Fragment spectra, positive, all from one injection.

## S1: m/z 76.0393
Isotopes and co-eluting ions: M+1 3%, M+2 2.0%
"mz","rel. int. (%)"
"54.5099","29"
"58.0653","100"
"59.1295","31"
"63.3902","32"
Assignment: Composition C2H6NO2+; not identified further. This scan alone may not settle the call. Some main peaks are unassigned, so the spectrum may be mixed. Observed at 0.2 min. Energy setting: 53.

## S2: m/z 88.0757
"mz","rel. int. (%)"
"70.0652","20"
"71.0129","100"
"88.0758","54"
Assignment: Ion C4H10NO+, likely [M+H]+ of C4H9NO; structure open. Some main peaks are unassigned, so the spectrum may be mixed. The spectrum may be mixed. Observed at 0.2 min. Energy setting: 53.

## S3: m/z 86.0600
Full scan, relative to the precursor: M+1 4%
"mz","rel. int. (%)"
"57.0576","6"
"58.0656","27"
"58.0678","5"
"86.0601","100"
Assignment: Ion C4H8NO+, likely [M+H]+ of C4H7NO; structure open. (p = 0.79). Observed at 0.2 min. Energy setting: 53.
Peak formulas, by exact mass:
- 86.0601 C4H8NO+ (precursor)
- 58.0656 C3H8N+
Candidates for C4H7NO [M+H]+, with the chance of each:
- Methacrylamide, C=C(C)C(N)=O: 0.06
- 1,3-dimethylaziridin-2-one, CC1C(=O)N1C: 0.03
- 1-(aziridin-1-yl)ethanone, CC(=O)N1CC1: 0.03
- none of these: 0.88

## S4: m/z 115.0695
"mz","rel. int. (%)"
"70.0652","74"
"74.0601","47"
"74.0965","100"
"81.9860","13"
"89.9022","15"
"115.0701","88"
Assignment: Composition C4H8N3O+; not identified further. The selected precursor is its M+1 isotope peak. Observed at 0.2 min. Energy setting: 53.

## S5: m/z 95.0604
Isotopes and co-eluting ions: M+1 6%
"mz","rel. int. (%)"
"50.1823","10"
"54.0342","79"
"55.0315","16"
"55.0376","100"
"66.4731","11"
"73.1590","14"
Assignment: Composition C5H7N2+; not identified further. Some main peaks are unassigned, so the spectrum may be mixed. Observed at 0.2 min. Energy setting: 53.

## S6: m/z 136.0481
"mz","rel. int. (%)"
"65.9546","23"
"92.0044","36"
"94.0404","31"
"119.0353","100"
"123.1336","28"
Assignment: Composition C4H7N3NaO+; not identified further. Another ion of the same compound would help confirm this. The spectrum may be mixed. Observed at 0.2 min. Energy setting: 53.

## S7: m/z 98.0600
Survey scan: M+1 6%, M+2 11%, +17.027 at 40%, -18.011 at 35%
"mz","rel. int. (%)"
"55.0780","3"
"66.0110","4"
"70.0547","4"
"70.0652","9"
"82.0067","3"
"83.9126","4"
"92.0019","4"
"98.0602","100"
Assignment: Ion C5H8NO+, likely [M+H]+ of C5H7NO; structure open. Observed at 0.2 min. Energy setting: 53.

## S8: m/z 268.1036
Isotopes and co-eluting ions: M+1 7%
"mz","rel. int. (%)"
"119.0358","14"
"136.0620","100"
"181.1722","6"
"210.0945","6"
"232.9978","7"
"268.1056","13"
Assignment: [M+H]+ of C10H13N5O4; a weak lead is Adenosine, Nc1ncnc2c1ncn2C1OC(CO)C(O)C1O or something close to it. (p = 0.52). Observed at 0.3 min. Energy setting: 53.
Peak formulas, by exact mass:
- 268.1056 C10H14N5O4+ (precursor)
- 136.0620 C5H6N5+
- 119.0358 C5H3N4+
Candidates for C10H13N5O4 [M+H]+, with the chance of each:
- Adenosine, Nc1ncnc2c1ncn2C1OC(CO)C(O)C1O: 0.34
- none of these: 0.66

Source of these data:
Species: Mus musculus
Mass spectrometer: Thermo Q Exactive Orbitrap
Sample: treatment: intracerebroventricular leptin; dose: 3 µg per mouse; time: 4 h after injection; material: duodenum intestinal content; sample source: Intestinal content; chromatography: HILIC; Merck SeQuant ZIC-HILIC (150 x 2.1 mm, 5 µm)
Title: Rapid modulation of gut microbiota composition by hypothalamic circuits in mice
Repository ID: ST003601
